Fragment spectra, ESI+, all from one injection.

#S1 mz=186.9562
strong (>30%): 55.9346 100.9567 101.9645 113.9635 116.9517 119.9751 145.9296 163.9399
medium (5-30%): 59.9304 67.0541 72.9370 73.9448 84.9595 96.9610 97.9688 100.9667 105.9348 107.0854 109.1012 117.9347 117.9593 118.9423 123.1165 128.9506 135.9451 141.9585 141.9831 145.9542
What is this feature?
Reads as inorganic or metal-containing ion. Estimated probability 0.80. RT = 1.7 min

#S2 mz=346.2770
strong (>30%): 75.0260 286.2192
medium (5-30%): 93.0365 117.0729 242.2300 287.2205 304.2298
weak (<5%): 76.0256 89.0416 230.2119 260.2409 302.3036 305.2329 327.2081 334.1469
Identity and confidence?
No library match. Candidate ion formulas, none certain: C19H40NO2S+ (77% of fragment height). Mass differences fit C3H6 to 304.2298. RT = 1.7 min

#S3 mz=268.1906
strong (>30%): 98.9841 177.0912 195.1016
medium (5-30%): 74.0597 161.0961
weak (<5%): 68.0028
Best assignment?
Composition C15H26NO3+; not identified further. Some main peaks are unassigned, so the spectrum may be mixed. RT = 1.7 min

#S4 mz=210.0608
strong (>30%): 101.0230 [C4H5O3+] 129.0181 [C5H5O4+ (loss of CH7NO3)] 139.0024 149.0596 157.0126 [C6H5O5+ (loss of 2 H2O + NH3)]
medium (5-30%): 60.0556 83.0125 [C4H3O2+] 84.9592 95.0856 105.0333 111.0074 [C5H3O3+ (loss of CH9NO4)] 147.0290 [C5H7O5+ (loss of CH5NO2)]
weak (<5%): 59.0492 93.0702 113.9632 121.0647 134.0933 144.9583 145.9305
What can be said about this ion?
Likely Citric acid, O=C(O)CC(O)(CC(=O)O)C(=O)O (C6H8O7, [M+NH4]+). Likely class: Carboxylic acids and derivatives. Estimated probability 0.81. RT = 1.7 min.
Chance of each structure for C6H8O7 [M+NH4]+: Citric acid, O=C(O)CC(O)(CC(=O)O)C(=O)O, p=0.81; other, p=0.19

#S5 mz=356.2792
strong (>30%): 161.0959 [C11H13O+] 176.1194 [C12H16O+•] 177.0907 [C11H13O2+] 249.1844
medium (5-30%): 118.0774 [C9H10+•] 160.1245 175.1116 [C12H15O+]
weak (<5%): 59.0177 156.0202 159.0813 250.1885 259.2635 327.6789
Which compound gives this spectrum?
Tentatively 1,4-bis(2-tert-butylperoxypropan-2-yl)benzene, CC(C)(C)OOC(C)(C)c1ccc(C(C)(C)OOC(C)(C)C)cc1 (C20H34O4, [M+NH4]+). Estimated probability 0.57. RT = 1.7 min.
Chance of each structure for C20H34O4 [M+NH4]+: 1,4-bis(2-tert-butylperoxypropan-2-yl)benzene, CC(C)(C)OOC(C)(C)c1ccc(C(C)(C)OOC(C)(C)C)cc1, p=0.57; other, p=0.43

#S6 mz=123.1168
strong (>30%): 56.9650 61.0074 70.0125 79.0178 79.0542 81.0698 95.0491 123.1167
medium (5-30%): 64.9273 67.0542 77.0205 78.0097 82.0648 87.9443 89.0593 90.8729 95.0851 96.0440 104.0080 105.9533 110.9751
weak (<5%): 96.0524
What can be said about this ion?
Tentative composition C9H15+. The call may need more than this one scan. RT = 1.7 min

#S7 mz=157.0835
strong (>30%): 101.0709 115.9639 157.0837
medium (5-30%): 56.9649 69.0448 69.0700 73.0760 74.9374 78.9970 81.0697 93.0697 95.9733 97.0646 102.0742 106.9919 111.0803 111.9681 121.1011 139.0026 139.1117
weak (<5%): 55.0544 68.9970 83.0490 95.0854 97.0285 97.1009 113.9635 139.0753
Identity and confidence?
Tentative composition C6H14NaO3+. A better scan would help confirm this. Some main peaks are unassigned, so the spectrum may be mixed. RT = 1.7 min

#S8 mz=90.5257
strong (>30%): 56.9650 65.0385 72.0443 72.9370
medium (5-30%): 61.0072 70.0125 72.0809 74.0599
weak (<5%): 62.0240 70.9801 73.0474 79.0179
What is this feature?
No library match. Formula: undetermined. RT = 1.7 min

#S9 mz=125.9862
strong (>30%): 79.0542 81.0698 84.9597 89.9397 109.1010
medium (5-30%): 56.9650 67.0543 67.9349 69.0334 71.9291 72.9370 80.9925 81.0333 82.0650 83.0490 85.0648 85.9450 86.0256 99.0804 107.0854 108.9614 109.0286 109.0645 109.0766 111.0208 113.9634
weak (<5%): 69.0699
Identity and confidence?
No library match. Formula: undetermined. RT = 1.8 min

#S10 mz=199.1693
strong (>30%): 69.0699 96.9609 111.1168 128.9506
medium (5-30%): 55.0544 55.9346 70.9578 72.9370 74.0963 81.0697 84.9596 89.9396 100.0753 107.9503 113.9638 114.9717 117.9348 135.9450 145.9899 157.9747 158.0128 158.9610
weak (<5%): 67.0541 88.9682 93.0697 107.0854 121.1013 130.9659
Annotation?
Ion C12H23O2+, likely [M+H]+ of C12H22O2; structure open. Some main peaks are unassigned, so the spectrum may be mixed. RT = 1.8 min

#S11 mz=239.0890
strong (>30%): 105.0334 [C7H5O+] 163.0753 [C10H11O2+ (loss of H5NaO3)]
medium (5-30%): 59.0492 [C3H7O+] 127.9431 170.9137 171.9691 193.9311 239.0894 [C10H16NaO5+ precursor]
weak (<5%): 88.0759 91.0540 [C7H7+] 100.0658 113.9638 119.0857 145.9900 154.9899 158.0121 195.1319
Annotation?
Tentatively Lactone G (AA-DEG), O=C1CCCCC(=O)OCCOCCO1 (C10H16O5, [M+Na]+). Another ion of the same compound would help confirm this. Estimated probability 0.58. RT = 1.8 min

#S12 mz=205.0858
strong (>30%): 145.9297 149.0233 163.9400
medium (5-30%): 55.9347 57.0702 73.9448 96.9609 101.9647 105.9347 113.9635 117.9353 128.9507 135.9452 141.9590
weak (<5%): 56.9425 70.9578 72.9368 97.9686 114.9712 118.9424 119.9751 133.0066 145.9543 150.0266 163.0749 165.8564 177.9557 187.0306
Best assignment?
Tentatively Monobutyl phthalate, CCCCOC(=O)c1ccccc1C(=O)O (C12H14O4, [M+H-H2O]+). Some main peaks are unassigned, so the spectrum may be mixed. RT = 1.8 min

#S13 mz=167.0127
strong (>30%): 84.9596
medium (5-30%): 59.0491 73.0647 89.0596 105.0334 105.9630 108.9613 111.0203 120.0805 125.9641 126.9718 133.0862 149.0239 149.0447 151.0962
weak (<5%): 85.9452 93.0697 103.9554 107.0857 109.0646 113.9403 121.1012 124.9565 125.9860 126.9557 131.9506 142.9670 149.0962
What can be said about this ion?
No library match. Formula: undetermined. RT = 1.8 min

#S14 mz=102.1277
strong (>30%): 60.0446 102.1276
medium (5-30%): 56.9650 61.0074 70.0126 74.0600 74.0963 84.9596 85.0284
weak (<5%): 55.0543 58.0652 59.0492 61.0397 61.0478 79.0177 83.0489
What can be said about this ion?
Composition C6H16N+; not identified further. A better scan would help confirm this. RT = 1.8 min

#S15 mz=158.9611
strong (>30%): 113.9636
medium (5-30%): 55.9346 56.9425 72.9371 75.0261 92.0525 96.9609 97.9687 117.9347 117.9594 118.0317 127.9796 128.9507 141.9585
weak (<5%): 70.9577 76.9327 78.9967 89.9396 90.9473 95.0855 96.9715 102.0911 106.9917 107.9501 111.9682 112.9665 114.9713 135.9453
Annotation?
Reads as inorganic or metal-containing ion. Estimated probability 0.80. RT = 1.9 min

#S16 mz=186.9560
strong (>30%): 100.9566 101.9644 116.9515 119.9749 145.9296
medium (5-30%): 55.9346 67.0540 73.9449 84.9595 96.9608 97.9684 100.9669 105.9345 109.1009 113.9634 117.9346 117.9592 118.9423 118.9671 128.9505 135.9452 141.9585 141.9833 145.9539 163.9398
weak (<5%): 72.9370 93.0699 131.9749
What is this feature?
Reads as inorganic or metal-containing ion. Estimated probability 0.80. RT = 1.9 min

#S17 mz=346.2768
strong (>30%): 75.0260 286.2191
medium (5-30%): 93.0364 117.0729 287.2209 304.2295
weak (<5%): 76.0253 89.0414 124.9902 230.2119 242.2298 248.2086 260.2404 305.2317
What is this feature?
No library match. Candidate ion formulas, none certain: C19H40NO2S+ (78% of fragment height). Mass differences fit C3H6 to 304.2295. RT = 1.9 min

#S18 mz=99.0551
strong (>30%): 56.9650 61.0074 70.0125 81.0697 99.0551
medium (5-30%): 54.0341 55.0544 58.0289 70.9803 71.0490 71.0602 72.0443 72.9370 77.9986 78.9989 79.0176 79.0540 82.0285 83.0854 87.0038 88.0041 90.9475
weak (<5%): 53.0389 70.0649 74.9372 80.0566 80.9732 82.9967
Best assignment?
Ion C4H7N2O+, likely [M+H]+ of C4H6N2O; structure open. RT = 1.9 min

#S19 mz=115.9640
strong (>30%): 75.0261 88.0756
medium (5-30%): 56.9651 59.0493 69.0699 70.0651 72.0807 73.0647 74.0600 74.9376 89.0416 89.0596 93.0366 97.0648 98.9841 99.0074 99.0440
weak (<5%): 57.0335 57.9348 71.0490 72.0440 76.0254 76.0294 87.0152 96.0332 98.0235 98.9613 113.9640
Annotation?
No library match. Formula: undetermined. RT = 1.9 min

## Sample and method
Listed for the study as a whole: Aspergillaceae sp., Meruliaceae sp.
Mass spectrometer: Q Exactive Plus
Study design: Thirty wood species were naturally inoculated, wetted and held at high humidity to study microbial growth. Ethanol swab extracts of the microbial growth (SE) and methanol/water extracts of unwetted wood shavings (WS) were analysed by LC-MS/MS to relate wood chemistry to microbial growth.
Run details: extract: ethanol swab extract; material: surface swab of wetted wood coupon (microbial growth); method: reverse phase LC-MS/MS, Q Exactive Plus
Data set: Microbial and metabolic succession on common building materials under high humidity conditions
Keywords: metabolomics, built environment, wood
Accession: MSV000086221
